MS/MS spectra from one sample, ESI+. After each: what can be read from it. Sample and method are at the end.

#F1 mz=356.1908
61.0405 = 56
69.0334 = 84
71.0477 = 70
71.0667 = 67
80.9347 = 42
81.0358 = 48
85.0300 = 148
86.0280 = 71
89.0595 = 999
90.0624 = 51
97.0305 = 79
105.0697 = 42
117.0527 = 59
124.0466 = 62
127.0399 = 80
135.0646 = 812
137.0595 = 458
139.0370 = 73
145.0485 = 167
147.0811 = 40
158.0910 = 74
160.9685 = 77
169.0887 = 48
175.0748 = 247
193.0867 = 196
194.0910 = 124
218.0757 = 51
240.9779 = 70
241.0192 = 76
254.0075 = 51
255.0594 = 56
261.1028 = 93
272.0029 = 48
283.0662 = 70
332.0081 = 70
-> Tentative formulas, best first: C14H30NO9+ (score 0.26, explains 47%). Small ions: 137.0595 C8H9O2+, 89.0595 C4H9O2+, 69.0334 C4H5O+. Elutes at 313 s.

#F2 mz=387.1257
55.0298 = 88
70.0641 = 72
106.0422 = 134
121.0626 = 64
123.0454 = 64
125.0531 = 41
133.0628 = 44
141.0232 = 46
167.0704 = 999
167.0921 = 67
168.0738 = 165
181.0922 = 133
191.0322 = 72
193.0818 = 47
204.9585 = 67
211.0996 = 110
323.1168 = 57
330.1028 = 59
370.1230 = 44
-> Ion formula probably C17H23O10+. A better scan would help confirm this. Estimated probability 0.76. Elutes at 313 s.
Peak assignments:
167.0704 C9H11O3+
191.0322 C10H7O4+ (loss of C7H16O6)

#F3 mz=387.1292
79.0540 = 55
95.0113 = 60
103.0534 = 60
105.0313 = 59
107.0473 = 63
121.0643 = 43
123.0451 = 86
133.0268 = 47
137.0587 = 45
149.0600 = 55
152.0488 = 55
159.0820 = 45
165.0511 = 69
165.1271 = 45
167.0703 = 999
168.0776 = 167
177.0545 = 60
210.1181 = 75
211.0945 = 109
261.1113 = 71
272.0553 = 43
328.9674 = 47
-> Ion formula probably C17H23O10+. A better scan would help confirm this. Estimated probability 0.74. Elutes at 314 s.
Peak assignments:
79.0540 C6H7+
103.0534 C8H7+
121.0643 C8H9O+
137.0587 C8H9O2+
149.0600 C9H9O2+
165.1271 C11H17O+
167.0703 C9H11O3+
168.0776 C9H12O3+•
177.0545 C10H9O3+
261.1113 C15H17O4+ (loss of C2H6O6)

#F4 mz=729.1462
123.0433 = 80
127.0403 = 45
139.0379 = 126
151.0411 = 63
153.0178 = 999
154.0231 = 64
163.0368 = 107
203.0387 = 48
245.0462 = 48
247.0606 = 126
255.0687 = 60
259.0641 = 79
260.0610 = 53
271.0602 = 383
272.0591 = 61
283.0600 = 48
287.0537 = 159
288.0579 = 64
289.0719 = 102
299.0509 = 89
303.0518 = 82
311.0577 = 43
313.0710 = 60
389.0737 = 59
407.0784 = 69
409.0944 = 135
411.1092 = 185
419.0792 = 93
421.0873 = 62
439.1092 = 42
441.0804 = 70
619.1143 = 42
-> Likely formula C37H28O16 ([M+H]+, ion C37H29O16+). Estimated probability 0.77. Elutes at 316 s.
Peak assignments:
123.0433 C7H7O2+
139.0379 C7H7O3+
153.0178 C7H5O4+
203.0387 C4H11O9+
271.0602 C15H11O5+
283.0600 C16H11O5+
287.0537 C15H11O6+
441.0804 C22H17O10+

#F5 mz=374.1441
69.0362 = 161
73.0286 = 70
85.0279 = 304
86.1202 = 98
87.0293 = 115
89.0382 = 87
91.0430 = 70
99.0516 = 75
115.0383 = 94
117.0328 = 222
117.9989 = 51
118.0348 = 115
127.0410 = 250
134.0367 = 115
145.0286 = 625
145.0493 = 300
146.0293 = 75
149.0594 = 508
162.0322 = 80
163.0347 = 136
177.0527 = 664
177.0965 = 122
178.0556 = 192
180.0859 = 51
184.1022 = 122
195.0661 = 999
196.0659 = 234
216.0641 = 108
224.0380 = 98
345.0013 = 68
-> The ion is C16H24NO9+. A better scan would help confirm this. Estimated probability 0.91. Elutes at 318 s.
Peak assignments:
73.0286 C3H5O2+
85.0279 C4H5O2+
89.0382 C7H5+
115.0383 C5H7O3+
117.0328 C8H5O+
145.0286 C9H5O2+
145.0493 C6H9O4+
149.0594 C9H9O2+
180.0859 C6H14NO5+ (loss of C10H10O4)
195.0661 C13H9NO+•

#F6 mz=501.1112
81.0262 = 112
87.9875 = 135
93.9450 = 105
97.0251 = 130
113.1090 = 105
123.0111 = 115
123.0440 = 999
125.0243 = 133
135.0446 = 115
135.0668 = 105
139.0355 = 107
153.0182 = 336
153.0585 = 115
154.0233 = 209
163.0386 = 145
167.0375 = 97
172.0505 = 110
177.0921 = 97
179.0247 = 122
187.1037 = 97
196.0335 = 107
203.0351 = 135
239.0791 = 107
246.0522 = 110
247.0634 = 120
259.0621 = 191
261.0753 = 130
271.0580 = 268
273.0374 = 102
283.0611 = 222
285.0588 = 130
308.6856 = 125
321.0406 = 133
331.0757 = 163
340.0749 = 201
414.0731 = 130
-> Small ions: 123.0440 C7H7O2+. Elutes at 319 s.

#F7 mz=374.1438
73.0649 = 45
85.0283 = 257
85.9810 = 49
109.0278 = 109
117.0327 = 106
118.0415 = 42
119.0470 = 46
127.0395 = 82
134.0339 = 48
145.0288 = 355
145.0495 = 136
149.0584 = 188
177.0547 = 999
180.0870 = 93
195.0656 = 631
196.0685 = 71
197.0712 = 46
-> [M+NH4]+ of C16H20O9; a weak lead is COc1cc(C=CC(=O)O)ccc1OC1OC(CO)C(O)C(O)C1O or something close to it. Likely class: Organooxygen compounds. Estimated probability 0.52. Elutes at 320 s.
Peak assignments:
73.0649 C4H9O+
85.0283 C4H5O2+
109.0278 C6H5O2+
117.0327 C8H5O+
145.0288 C9H5O2+
145.0495 C6H9O4+
149.0584 C9H9O2+
177.0547 C10H9O3+ (loss of C6H15NO6)
Possible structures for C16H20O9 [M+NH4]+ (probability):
40% COc1cc(C=CC(=O)O)ccc1OC1OC(CO)C(O)C(O)C1O
12% Feruloyl Hexoside, COc1cc(C=CC(=O)OC2OC(CO)C(O)C(O)C2O)ccc1O
48% something else

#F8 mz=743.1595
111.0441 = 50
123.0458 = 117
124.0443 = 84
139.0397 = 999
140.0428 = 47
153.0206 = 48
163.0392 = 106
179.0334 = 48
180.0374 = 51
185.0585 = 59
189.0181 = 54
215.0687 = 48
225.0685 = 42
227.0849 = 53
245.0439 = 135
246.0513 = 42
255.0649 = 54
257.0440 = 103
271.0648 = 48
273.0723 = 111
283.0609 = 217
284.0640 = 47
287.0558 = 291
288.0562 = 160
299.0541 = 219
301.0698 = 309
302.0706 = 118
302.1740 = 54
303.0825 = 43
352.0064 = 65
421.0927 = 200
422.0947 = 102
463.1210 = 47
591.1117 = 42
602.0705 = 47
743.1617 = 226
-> Ion formula probably C35H35O16S+. A better scan would help confirm this. Elutes at 320 s.

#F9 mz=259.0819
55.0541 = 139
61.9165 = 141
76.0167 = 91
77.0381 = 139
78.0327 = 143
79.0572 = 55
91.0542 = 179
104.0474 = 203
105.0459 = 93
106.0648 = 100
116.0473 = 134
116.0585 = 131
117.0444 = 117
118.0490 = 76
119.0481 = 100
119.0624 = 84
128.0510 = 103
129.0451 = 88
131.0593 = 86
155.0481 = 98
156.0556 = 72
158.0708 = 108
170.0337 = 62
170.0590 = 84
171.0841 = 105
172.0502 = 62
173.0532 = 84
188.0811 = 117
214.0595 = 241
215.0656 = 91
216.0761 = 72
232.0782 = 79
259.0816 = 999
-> Mass differences fit HNCO to 216.0761, CH3NO to 214.0595. Small ions: 158.0708 C9H8N3+, 131.0593 C8H7N2+, 118.0490 C4H8NO3+, 117.0444 C7H5N2+, 106.0648 C7H8N+, 91.0542 C7H7+, 77.0381 C6H5+, 55.0541 C4H7+. Elutes at 320 s.

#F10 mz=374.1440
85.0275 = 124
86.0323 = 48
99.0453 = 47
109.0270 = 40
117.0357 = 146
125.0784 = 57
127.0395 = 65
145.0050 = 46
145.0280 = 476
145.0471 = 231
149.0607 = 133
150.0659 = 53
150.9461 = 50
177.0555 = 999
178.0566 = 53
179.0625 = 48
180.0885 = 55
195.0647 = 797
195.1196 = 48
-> The ion is C16H24NO9+. A better scan would help confirm this. Elutes at 321 s.

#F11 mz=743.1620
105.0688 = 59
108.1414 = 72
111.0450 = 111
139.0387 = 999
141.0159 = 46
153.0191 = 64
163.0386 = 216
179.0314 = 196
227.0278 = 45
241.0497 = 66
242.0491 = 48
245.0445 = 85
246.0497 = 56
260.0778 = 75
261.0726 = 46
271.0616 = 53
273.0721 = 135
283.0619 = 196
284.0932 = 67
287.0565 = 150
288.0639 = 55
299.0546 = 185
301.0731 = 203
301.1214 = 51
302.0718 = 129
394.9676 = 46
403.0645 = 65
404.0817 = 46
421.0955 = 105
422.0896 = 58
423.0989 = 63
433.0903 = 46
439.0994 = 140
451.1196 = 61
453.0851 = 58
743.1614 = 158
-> Ion formula probably C35H35O16S+. A better scan would help confirm this. Estimated probability 0.80. Elutes at 321 s.
Peak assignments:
105.0688 C8H9+
139.0387 C7H7O3+
163.0386 C9H7O3+
241.0497 C14H9O4+
245.0445 C13H9O5+
261.0726 C18H13S+
271.0616 C12H15O5S+
273.0721 C19H13S+
283.0619 C13H15O5S+
287.0565 C12H15O6S+
299.0546 C16H11O6+
301.0731 C13H17O6S+
301.1214 C21H17O2+
403.0645 C19H15O10+
433.0903 C24H17O8+
743.1614 C35H35O16S+ (precursor)

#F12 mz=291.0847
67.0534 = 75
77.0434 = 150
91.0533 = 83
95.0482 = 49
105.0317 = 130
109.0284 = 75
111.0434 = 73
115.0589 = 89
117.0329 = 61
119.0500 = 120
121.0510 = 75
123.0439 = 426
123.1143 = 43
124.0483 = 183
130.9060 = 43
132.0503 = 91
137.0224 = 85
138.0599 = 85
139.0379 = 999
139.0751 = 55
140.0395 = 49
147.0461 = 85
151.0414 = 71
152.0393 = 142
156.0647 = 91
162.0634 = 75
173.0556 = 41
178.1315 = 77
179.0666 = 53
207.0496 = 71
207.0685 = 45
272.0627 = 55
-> Likely formula C15H14O6 ([M+H]+, ion C15H15O6+). Likely class: Flavonoids. Estimated probability 0.90. Elutes at 323 s.
Peak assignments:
67.0534 C5H7+
91.0533 C7H7+
95.0482 C6H7O+ (loss of C9H8O5)
109.0284 C6H5O2+ (loss of C9H10O4)
111.0434 C6H7O2+ (loss of C9H8O4)
117.0329 C8H5O+ (loss of C7H10O5)
123.0439 C7H7O2+ (loss of C8H8O4)
137.0224 C7H5O3+ (loss of C8H10O3)
139.0379 C7H7O3+ (loss of C8H8O3)
139.0751 C8H11O2+ (loss of C7H4O4)
Possible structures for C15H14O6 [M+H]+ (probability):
26% epicatechin, Oc1cc(O)c2c(c1)OC(c1ccc(O)c(O)c1)C(O)C2
4% 3`,4,4`,5,7-Pentahydroxyflavan, Oc1cc(O)c2c(c1)OC(c1ccc(O)c(O)c1)CC2O
70% something else

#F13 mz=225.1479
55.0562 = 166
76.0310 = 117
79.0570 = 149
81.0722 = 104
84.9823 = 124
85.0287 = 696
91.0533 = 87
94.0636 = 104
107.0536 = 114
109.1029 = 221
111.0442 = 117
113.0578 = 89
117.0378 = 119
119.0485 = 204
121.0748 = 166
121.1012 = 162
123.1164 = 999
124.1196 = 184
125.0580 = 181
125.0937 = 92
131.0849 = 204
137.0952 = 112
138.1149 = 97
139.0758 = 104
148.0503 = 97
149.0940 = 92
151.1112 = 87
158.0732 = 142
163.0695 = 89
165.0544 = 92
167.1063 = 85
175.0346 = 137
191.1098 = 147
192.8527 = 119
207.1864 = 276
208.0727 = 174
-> Likely formula C13H20O3 ([M+H]+, ion C13H21O3+). Elutes at 327 s.

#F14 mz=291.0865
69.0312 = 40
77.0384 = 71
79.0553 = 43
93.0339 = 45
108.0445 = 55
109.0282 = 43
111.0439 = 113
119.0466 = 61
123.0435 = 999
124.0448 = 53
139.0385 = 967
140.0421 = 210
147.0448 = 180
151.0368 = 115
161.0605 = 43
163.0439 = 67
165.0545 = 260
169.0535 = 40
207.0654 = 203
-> [M+H]+ of C15H14O6; a weak lead is epicatechin, Oc1cc(O)c2c(c1)OC(c1ccc(O)c(O)c1)C(O)C2 or something close to it. A better scan would help confirm this. Estimated probability 0.54. Elutes at 329 s.
Peak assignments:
77.0384 C6H5+
93.0339 C6H5O+ (loss of C9H10O5)
109.0282 C6H5O2+ (loss of C9H10O4)
111.0439 C6H7O2+ (loss of C9H8O4)
123.0435 C7H7O2+ (loss of C8H8O4)
139.0385 C7H7O3+ (loss of C8H8O3)
165.0545 C9H9O3+ (loss of C6H6O3)
Possible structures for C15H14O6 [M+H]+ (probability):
32% epicatechin, Oc1cc(O)c2c(c1)OC(c1ccc(O)c(O)c1)C(O)C2
68% something else

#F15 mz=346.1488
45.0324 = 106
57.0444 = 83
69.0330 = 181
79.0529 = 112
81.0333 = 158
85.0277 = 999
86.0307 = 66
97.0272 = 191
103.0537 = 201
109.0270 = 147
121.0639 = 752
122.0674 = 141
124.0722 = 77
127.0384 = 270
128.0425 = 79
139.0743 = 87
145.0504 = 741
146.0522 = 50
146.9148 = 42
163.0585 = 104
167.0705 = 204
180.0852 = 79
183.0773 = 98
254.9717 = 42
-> Likely formula C15H20O8 ([M+NH4]+, ion C15H24NO8+). A better scan would help confirm this. Estimated probability 0.75. Elutes at 331 s.
Peak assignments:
45.0324 C2H5O+
69.0330 C4H5O+
81.0333 C5H5O+
85.0277 C4H5O2+
97.0272 C5H5O2+
103.0537 C8H7+
109.0270 C6H5O2+
121.0639 C8H9O+
127.0384 C6H7O3+
139.0743 C8H11O2+
163.0585 C6H11O5+ (loss of C9H13NO3)
167.0705 C9H11O3+ (loss of C6H13NO5)
180.0852 C6H14NO5+ (loss of C9H10O3)

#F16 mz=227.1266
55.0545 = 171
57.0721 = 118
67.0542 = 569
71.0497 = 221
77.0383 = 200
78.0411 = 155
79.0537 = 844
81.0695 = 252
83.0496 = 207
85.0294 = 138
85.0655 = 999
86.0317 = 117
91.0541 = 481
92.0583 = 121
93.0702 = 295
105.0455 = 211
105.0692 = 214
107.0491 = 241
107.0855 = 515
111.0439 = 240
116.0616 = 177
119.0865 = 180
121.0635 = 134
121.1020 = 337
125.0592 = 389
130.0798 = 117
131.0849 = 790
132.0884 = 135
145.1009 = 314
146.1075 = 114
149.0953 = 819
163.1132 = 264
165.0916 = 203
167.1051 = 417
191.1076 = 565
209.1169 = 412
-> Likely 12-hydroxyjasmonic acid, O=C(O)CC1CCC(=O)C1CC=CCCO (C12H18O4, [M+H]+). Likely class: Fatty Acyls. Estimated probability 0.84. Elutes at 331 s.
Peak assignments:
55.0545 C4H7+ (loss of C8H12O4)
67.0542 C5H7+ (loss of C7H12O4)
71.0497 C4H7O+ (loss of C8H12O3)
77.0383 C6H5+ (loss of C6H14O4)
79.0537 C6H7+ (loss of C6H12O4)
81.0695 C6H9+ (loss of C6H10O4)
83.0496 C5H7O+ (loss of C7H12O3)
85.0655 C5H9O+ (loss of C7H10O3)
91.0541 C7H7+ (loss of C5H12O4)
93.0702 C7H9+ (loss of C5H10O4)
105.0692 C8H9+ (loss of C4H10O4)
107.0491 C7H7O+ (loss of C5H12O3)
107.0855 C8H11+ (loss of C4H8O4)
111.0439 C6H7O2+ (loss of C6H12O2)
116.0616 C9H8+•
121.0635 C8H9O+ (loss of C4H10O3)
125.0592 C7H9O2+ (loss of C5H10O2)
131.0849 C10H11+ (loss of C2H8O4)
145.1009 C11H13+ (loss of CH6O4)
146.1075 C11H14+•
149.0953 C10H13O+ (loss of C2H6O3)
167.1051 C10H15O2+ (loss of C2H4O2)
209.1169 C12H17O3+ (loss of H2O)
Possible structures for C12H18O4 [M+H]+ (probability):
84% 12-hydroxyjasmonic acid, O=C(O)CC1CCC(=O)C1CC=CCCO
3% 5-[2-(5-acetyloxolan-2-yl)ethyl]oxolan-2-one, CC(=O)C1CCC(CCC2CCC(=O)O2)O1
13% something else

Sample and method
Sample origin: Nepenthes x ventrata
MS platform: Bruker Daltonics maXis series
Study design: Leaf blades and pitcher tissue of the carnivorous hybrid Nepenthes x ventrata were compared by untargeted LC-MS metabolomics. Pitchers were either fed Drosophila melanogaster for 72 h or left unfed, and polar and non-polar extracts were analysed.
Treatment: untreated (no prey)
Material: leaf blade
Extract: polar (methanol buffer)
Method: concentrated injection, positive mode
Time: 72 h
Data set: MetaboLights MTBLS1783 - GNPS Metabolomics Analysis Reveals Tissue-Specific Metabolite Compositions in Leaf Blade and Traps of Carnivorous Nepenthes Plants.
